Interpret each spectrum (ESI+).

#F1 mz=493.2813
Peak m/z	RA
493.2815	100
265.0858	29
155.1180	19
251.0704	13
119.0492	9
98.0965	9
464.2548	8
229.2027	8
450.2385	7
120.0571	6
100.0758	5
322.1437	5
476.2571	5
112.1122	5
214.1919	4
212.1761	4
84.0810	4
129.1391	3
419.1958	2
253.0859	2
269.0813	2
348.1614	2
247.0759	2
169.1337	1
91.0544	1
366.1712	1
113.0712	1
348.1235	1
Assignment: Tentatively O=C1C2c3cc(ccc3OC2c2ccc(O)cc2)C2CC(O)=NCCCN1CCCCNCCCN2 or a related isomer (C28H36N4O4, [M+H]+). Estimated probability 0.52. Retention time: 3.9 min.
Peaks: m/z 84.0810 C5H10N+; m/z 91.0544 C7H7+; m/z 98.0965 C6H12N+; m/z 100.0758 C5H10NO+; m/z 112.1122 C7H14N+; m/z 113.0712 C5H9N2O+; m/z 119.0492 C8H7O+; m/z 120.0571 C8H8O+•; m/z 129.1391 C7H17N2+; m/z 155.1180 C8H15N2O+; m/z 169.1337 C9H17N2O+; m/z 212.1761 C11H22N3O+; m/z 214.1919 C11H24N3O+; m/z 229.2027 C11H25N4O+; m/z 247.0759 C17H11O2+; m/z 251.0704 C16H11O3+; m/z 253.0859 C16H13O3+; m/z 265.0858 C17H13O3+; m/z 322.1437 C20H20NO3+; m/z 366.1712 C22H24NO4+; m/z 419.1958 C25H27N2O4+ (C3H10N2 lost); m/z 450.2385 C26H32N3O4+ (C2H5N lost); m/z 464.2548 C27H34N3O4+ (CH3N lost); m/z 493.2815 C28H37N4O4+ precursor
Ranked candidates for C28H36N4O4 [M+H]+: O=C1C2c3cc(ccc3OC2c2ccc(O)cc2)C2CC(O)=NCCCN1CCCCNCCCN2: 0.35; O=C1CC2NCCCNCCCCN(CCCN1)C(=O)C=Cc1ccc(O)c(c1)Oc1ccc2cc1: 0.12; O=C1CC2NCCCNCCCCN(CCCN1)C(=O)C1c3c(cccc32)OC1c1ccc(O)cc1: 0.11; O=C1CC2NCCCCNCCCN(CCCN1)C(=O)C1c3cc2ccc3OC1c1ccc(O)cc1: 0.06; none of these: 0.36

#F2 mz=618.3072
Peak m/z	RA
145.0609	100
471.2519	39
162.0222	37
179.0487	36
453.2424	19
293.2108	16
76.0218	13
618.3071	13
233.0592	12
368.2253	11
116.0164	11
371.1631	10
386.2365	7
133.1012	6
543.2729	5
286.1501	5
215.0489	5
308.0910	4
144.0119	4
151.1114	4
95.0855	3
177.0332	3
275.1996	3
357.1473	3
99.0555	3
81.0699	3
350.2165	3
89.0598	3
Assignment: Ion formula probably C28H48N3O10S+. A better scan would help confirm this. Estimated probability 0.65. Retention time: 3.9 min.
Peaks: m/z 76.0218 C2H6NS+; m/z 116.0164 C4H6NOS+; m/z 133.1012 C10H13+; m/z 145.0609 C5H9N2O3+; m/z 162.0222 C5H8NO3S+; m/z 286.1501 C10H24NO8+; m/z 293.2108 C18H29O3+; m/z 368.2253 C20H34NO3S+; m/z 371.1631 C17H27N2O5S+; m/z 386.2365 C20H36NO4S+; m/z 471.2519 C23H39N2O6S+; m/z 543.2729 C26H43N2O8S+ (C2H5NO2 lost); m/z 618.3071 C28H48N3O10S+ precursor

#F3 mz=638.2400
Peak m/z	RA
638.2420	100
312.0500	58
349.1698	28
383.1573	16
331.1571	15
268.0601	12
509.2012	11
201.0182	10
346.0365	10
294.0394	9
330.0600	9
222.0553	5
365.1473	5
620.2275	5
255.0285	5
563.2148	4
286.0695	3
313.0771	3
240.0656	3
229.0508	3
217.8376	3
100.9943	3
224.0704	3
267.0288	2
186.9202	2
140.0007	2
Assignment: Tentative formulas, best first: C25H40N3O16+ 0.64. Top candidate: [M+H]+ of C25H39N3O16. If C25H40N3O16+: main product ions: 620.2275 C25H38N3O15+, 330.0600 C16H12NO7+, 312.0500 C16H10NO6+, 268.0601 C15H10NO4+, 240.0656 C14H10NO3+, 229.0508 C13H9O4+, 224.0704 C14H10NO2+, 222.0553 C14H8NO2+. Retention time: 3.9 min.

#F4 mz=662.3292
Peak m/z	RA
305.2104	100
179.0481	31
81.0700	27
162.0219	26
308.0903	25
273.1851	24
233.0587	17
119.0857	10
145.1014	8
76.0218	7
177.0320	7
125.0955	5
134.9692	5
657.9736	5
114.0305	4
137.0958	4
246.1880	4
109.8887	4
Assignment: Small ions: 145.1014 C11H13+, 119.0857 C9H11+, 81.0700 C6H9+. Retention time: 3.9 min.

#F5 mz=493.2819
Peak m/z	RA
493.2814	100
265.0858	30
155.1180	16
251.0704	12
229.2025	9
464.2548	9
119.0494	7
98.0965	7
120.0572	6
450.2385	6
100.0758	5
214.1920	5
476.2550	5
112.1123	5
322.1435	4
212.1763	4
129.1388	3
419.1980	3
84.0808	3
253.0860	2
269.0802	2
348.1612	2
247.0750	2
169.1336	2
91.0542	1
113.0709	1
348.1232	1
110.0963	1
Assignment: Tentatively O=C1C2c3cc(ccc3OC2c2ccc(O)cc2)C2CC(O)=NCCCN1CCCCNCCCN2 or a related isomer (C28H36N4O4, [M+H]+). Likely class: 2-arylbenzofuran flavonoids. Estimated probability 0.52. Retention time: 4.0 min.
Peaks: m/z 84.0808 C5H10N+; m/z 91.0542 C7H7+; m/z 98.0965 C6H12N+; m/z 100.0758 C5H10NO+; m/z 112.1123 C7H14N+; m/z 113.0709 C5H9N2O+; m/z 119.0494 C8H7O+; m/z 120.0572 C8H8O+•; m/z 129.1388 C7H17N2+; m/z 155.1180 C8H15N2O+; m/z 169.1336 C9H17N2O+; m/z 212.1763 C11H22N3O+; m/z 214.1920 C11H24N3O+; m/z 229.2025 C11H25N4O+; m/z 247.0750 C17H11O2+; m/z 251.0704 C16H11O3+; m/z 253.0860 C16H13O3+; m/z 265.0858 C17H13O3+; m/z 269.0802 C16H13O4+; m/z 322.1435 C20H20NO3+; m/z 348.1232 C21H18NO4+; m/z 348.1612 C22H22NO3+; m/z 419.1980 C25H27N2O4+ (C3H10N2 lost); m/z 450.2385 C26H32N3O4+ (C2H5N lost); m/z 464.2548 C27H34N3O4+ (CH3N lost); m/z 476.2550 C28H34N3O4+ (NH3 lost); m/z 493.2814 C28H37N4O4+ precursor
Ranked candidates for C28H36N4O4 [M+H]+: O=C1C2c3cc(ccc3OC2c2ccc(O)cc2)C2CC(O)=NCCCN1CCCCNCCCN2: 0.35; O=C1CC2NCCCNCCCCN(CCCN1)C(=O)C=Cc1ccc(O)c(c1)Oc1ccc2cc1: 0.12; O=C1CC2NCCCNCCCCN(CCCN1)C(=O)C1c3c(cccc32)OC1c1ccc(O)cc1: 0.11; O=C1CC2NCCCCNCCCN(CCCN1)C(=O)C1c3cc2ccc3OC1c1ccc(O)cc1: 0.06; none of these: 0.36

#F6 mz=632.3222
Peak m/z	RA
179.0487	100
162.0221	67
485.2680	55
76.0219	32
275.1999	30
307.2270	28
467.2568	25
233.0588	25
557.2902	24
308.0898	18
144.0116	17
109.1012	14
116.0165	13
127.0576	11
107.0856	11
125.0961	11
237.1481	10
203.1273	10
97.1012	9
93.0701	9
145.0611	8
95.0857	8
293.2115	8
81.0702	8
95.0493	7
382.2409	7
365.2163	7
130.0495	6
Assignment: C29H50N3O10S+; most likely C29H49N3O10S as [M+H]+. No structure assigned. Likely class: Carboxylic acids and derivatives. Estimated probability 0.77. Retention time: 4.0 min.
Peaks: m/z 76.0219 C2H6NS+; m/z 81.0702 C6H9+; m/z 93.0701 C7H9+; m/z 95.0493 C6H7O+; m/z 95.0857 C7H11+; m/z 97.1012 C7H13+; m/z 107.0856 C8H11+; m/z 109.1012 C8H13+; m/z 116.0165 C4H6NOS+; m/z 125.0961 C8H13O+; m/z 127.0576 C7H11S+; m/z 130.0495 C5H8NO3+; m/z 144.0116 C5H6NO2S+; m/z 145.0611 C5H9N2O3+; m/z 162.0221 C5H8NO3S+; m/z 203.1273 C10H19O4+; m/z 237.1481 C14H21O3+; m/z 275.1999 C18H27O2+; m/z 293.2115 C18H29O3+; m/z 307.2270 C19H31O3+; m/z 308.0898 C10H18N3O6S+; m/z 382.2409 C21H36NO3S+; m/z 467.2568 C24H39N2O5S+; m/z 485.2680 C24H41N2O6S+; m/z 557.2902 C27H45N2O8S+ (C2H5NO2 lost)

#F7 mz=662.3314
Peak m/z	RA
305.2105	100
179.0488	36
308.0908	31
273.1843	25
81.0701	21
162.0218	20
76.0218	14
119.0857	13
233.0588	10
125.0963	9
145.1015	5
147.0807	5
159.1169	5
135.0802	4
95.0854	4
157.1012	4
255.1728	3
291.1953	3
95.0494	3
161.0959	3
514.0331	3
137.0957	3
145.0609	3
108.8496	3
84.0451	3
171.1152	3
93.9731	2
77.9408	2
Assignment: Ion formula probably C30H52N3O11S+. A better scan would help confirm this. Estimated probability 0.72. Retention time: 4.0 min.
Peaks: m/z 76.0218 C2H6NS+; m/z 81.0701 C6H9+; m/z 95.0854 C7H11+; m/z 119.0857 C9H11+; m/z 125.0963 C8H13O+; m/z 135.0802 C9H11O+; m/z 145.1015 C11H13+; m/z 147.0807 C10H11O+; m/z 159.1169 C12H15+; m/z 162.0218 C5H8NO3S+; m/z 273.1843 C18H25O2+; m/z 305.2105 C19H29O3+

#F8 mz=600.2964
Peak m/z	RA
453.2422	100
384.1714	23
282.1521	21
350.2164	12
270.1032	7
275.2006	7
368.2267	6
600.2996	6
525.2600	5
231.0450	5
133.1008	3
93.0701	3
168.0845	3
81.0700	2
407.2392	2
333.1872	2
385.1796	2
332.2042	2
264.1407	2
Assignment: Ion formula probably C28H46N3O9S+. A better scan would help confirm this. Estimated probability 0.69. Retention time: 4.0 min.
Peaks: m/z 270.1032 C18H12N3+; m/z 275.2006 C18H27O2+; m/z 282.1521 C15H24NO2S+; m/z 384.1714 C18H28N2O5S+•; m/z 453.2422 C23H37N2O5S+; m/z 600.2996 C28H46N3O9S+ precursor

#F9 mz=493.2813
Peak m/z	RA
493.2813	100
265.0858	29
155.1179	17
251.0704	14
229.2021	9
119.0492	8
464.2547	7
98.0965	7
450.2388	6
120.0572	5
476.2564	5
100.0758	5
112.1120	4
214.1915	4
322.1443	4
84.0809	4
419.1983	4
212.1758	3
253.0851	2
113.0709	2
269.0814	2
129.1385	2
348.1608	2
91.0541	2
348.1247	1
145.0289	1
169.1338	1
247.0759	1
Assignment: Tentatively O=C1C2c3cc(ccc3OC2c2ccc(O)cc2)C2CC(O)=NCCCN1CCCCNCCCN2 or a related isomer (C28H36N4O4, [M+H]+). Likely class: 2-arylbenzofuran flavonoids. Estimated probability 0.52. Retention time: 4.1 min.
Peaks: m/z 84.0809 C5H10N+; m/z 91.0541 C7H7+; m/z 98.0965 C6H12N+; m/z 100.0758 C5H10NO+; m/z 112.1120 C7H14N+; m/z 113.0709 C5H9N2O+; m/z 119.0492 C8H7O+; m/z 120.0572 C8H8O+•; m/z 129.1385 C7H17N2+; m/z 155.1179 C8H15N2O+; m/z 212.1758 C11H22N3O+; m/z 214.1915 C11H24N3O+; m/z 229.2021 C11H25N4O+; m/z 251.0704 C16H11O3+; m/z 253.0851 C16H13O3+; m/z 265.0858 C17H13O3+; m/z 322.1443 C20H20NO3+; m/z 348.1247 C21H18NO4+; m/z 348.1608 C22H22NO3+; m/z 419.1983 C25H27N2O4+ (C3H10N2 lost); m/z 450.2388 C26H32N3O4+ (C2H5N lost); m/z 464.2547 C27H34N3O4+ (CH3N lost); m/z 476.2564 C28H34N3O4+ (NH3 lost); m/z 493.2813 C28H37N4O4+ precursor
Ranked candidates for C28H36N4O4 [M+H]+: O=C1C2c3cc(ccc3OC2c2ccc(O)cc2)C2CC(O)=NCCCN1CCCCNCCCN2: 0.35; O=C1CC2NCCCNCCCCN(CCCN1)C(=O)C=Cc1ccc(O)c(c1)Oc1ccc2cc1: 0.12; O=C1CC2NCCCNCCCCN(CCCN1)C(=O)C1c3c(cccc32)OC1c1ccc(O)cc1: 0.11; O=C1CC2NCCCCNCCCN(CCCN1)C(=O)C1c3cc2ccc3OC1c1ccc(O)cc1: 0.06; none of these: 0.36

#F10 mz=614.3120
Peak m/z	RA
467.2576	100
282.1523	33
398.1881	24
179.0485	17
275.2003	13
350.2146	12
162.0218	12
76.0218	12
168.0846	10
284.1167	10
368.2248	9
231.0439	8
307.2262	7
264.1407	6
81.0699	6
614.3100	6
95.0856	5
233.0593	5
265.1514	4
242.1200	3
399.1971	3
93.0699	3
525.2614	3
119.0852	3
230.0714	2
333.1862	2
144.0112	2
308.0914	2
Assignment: C29H48N3O9S+; most likely C29H47N3O9S as [M+H]+. No structure assigned. Likely class: Carboxylic acids and derivatives. A better scan would help confirm this. Estimated probability 0.72. Retention time: 4.1 min.
Peaks: m/z 76.0218 C2H6NS+; m/z 81.0699 C6H9+; m/z 95.0856 C7H11+; m/z 162.0218 C5H8NO3S+; m/z 168.0846 C9H14NS+; m/z 264.1407 C15H22NOS+; m/z 275.2003 C18H27O2+; m/z 282.1523 C15H24NO2S+; m/z 284.1167 C10H22NO6S+; m/z 307.2262 C19H31O3+; m/z 350.2146 C20H32NO2S+; m/z 368.2248 C20H34NO3S+; m/z 398.1881 C19H30N2O5S+•; m/z 467.2576 C24H39N2O5S+; m/z 614.3100 C29H48N3O9S+ precursor

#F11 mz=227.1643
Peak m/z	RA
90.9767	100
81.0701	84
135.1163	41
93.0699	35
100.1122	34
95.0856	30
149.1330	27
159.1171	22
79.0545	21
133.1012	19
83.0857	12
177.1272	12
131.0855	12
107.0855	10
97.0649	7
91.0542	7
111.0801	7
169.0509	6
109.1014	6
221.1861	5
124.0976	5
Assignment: C13H23O3+; most likely C13H22O3 as [M+H]+. No structure assigned. Estimated probability 0.73. Retention time: 4.1 min.
Peaks: m/z 79.0545 C6H7+; m/z 81.0701 C6H9+; m/z 83.0857 C6H11+; m/z 91.0542 C7H7+; m/z 93.0699 C7H9+; m/z 95.0856 C7H11+; m/z 97.0649 C6H9O+; m/z 107.0855 C8H11+; m/z 109.1014 C8H13+; m/z 111.0801 C7H11O+; m/z 131.0855 C10H11+ (C3H12O3 lost); m/z 133.1012 C10H13+ (C3H10O3 lost); m/z 135.1163 C10H15+ (C3H8O3 lost); m/z 149.1330 C11H17+ (C2H6O3 lost); m/z 159.1171 C12H15+ (CH8O3 lost); m/z 177.1272 C12H17O+ (CH6O2 lost)

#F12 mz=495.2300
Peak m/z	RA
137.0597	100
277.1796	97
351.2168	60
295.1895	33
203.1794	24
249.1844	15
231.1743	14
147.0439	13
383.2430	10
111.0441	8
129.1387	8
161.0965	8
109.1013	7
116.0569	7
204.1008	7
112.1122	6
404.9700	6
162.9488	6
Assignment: Small ions: 129.1387 C7H17N2+, 112.1122 C7H14N+, 111.0441 C6H7O2+, 109.1013 C8H13+. Tentative formulas, best first: C19H35N4O11+ 0.21. Retention time: 4.1 min.

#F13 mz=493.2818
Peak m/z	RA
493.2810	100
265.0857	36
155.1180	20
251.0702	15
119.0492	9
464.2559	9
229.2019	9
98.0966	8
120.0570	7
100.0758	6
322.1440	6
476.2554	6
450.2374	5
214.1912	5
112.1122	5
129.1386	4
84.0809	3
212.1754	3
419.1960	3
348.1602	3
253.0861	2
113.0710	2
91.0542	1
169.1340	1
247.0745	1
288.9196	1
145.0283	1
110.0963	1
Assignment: Tentatively O=C1C2c3cc(ccc3OC2c2ccc(O)cc2)C2CC(O)=NCCCN1CCCCNCCCN2 or a related isomer (C28H36N4O4, [M+H]+). Likely class: 2-arylbenzofuran flavonoids. Estimated probability 0.52. Retention time: 4.2 min.
Peaks: m/z 84.0809 C5H10N+; m/z 98.0966 C6H12N+; m/z 100.0758 C5H10NO+; m/z 112.1122 C7H14N+; m/z 113.0710 C5H9N2O+; m/z 119.0492 C8H7O+; m/z 120.0570 C8H8O+•; m/z 129.1386 C7H17N2+; m/z 155.1180 C8H15N2O+; m/z 212.1754 C11H22N3O+; m/z 214.1912 C11H24N3O+; m/z 229.2019 C11H25N4O+; m/z 251.0702 C16H11O3+; m/z 253.0861 C16H13O3+; m/z 265.0857 C17H13O3+; m/z 322.1440 C20H20NO3+; m/z 348.1602 C22H22NO3+; m/z 419.1960 C25H27N2O4+ (C3H10N2 lost); m/z 450.2374 C26H32N3O4+ (C2H5N lost); m/z 464.2559 C27H34N3O4+ (CH3N lost); m/z 476.2554 C28H34N3O4+ (NH3 lost); m/z 493.2810 C28H37N4O4+ precursor
Ranked candidates for C28H36N4O4 [M+H]+: O=C1C2c3cc(ccc3OC2c2ccc(O)cc2)C2CC(O)=NCCCN1CCCCNCCCN2: 0.35; O=C1CC2NCCCNCCCCN(CCCN1)C(=O)C=Cc1ccc(O)c(c1)Oc1ccc2cc1: 0.12; O=C1CC2NCCCNCCCCN(CCCN1)C(=O)C1c3c(cccc32)OC1c1ccc(O)cc1: 0.11; O=C1CC2NCCCCNCCCN(CCCN1)C(=O)C1c3cc2ccc3OC1c1ccc(O)cc1: 0.06; none of these: 0.36

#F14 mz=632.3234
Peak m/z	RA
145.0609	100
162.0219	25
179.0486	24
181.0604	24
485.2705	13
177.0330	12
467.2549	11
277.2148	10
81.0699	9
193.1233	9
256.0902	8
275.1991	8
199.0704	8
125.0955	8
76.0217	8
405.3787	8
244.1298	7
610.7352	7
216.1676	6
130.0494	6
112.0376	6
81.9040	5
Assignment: Small ions: 145.0609 C5H9N2O3+, 130.0494 C5H8NO3+, 81.0699 C6H9+. Retention time: 4.2 min.

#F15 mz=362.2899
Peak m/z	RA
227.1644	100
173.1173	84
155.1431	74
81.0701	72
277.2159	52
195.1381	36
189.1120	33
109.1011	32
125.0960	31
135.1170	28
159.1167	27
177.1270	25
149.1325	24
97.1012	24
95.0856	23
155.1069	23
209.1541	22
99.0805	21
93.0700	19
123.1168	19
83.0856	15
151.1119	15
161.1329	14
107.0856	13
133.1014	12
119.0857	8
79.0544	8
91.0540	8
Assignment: Composition C19H40NO5+; not identified further. Likely class: Fatty Acyls. Estimated probability 0.94. Retention time: 4.3 min.
Peaks: m/z 79.0544 C6H7+; m/z 81.0701 C6H9+; m/z 83.0856 C6H11+; m/z 91.0540 C7H7+; m/z 93.0700 C7H9+; m/z 95.0856 C7H11+; m/z 97.1012 C7H13+; m/z 99.0805 C6H11O+; m/z 107.0856 C8H11+; m/z 109.1011 C8H13+; m/z 119.0857 C9H11+; m/z 123.1168 C9H15+; m/z 125.0960 C8H13O+; m/z 133.1014 C10H13+; m/z 135.1170 C10H15+; m/z 149.1325 C11H17+; m/z 151.1119 C10H15O+; m/z 155.1069 C9H15O2+; m/z 155.1431 C10H19O+; m/z 159.1167 C12H15+; m/z 161.1329 C12H17+; m/z 173.1173 C9H17O3+; m/z 177.1270 C12H17O+; m/z 189.1120 C9H17O4+; m/z 195.1381 C12H19O2+; m/z 277.2159 C18H29O2+ (CH11NO3 lost)

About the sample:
Source: Zea mays
Mass spectrometer: Q-Exactive
Preparation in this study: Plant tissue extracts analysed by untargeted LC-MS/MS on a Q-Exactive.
This injection: material: sprout; treatment: uninoculated control; time: time point T4
Dataset: Corn Time Laps II
Keywords: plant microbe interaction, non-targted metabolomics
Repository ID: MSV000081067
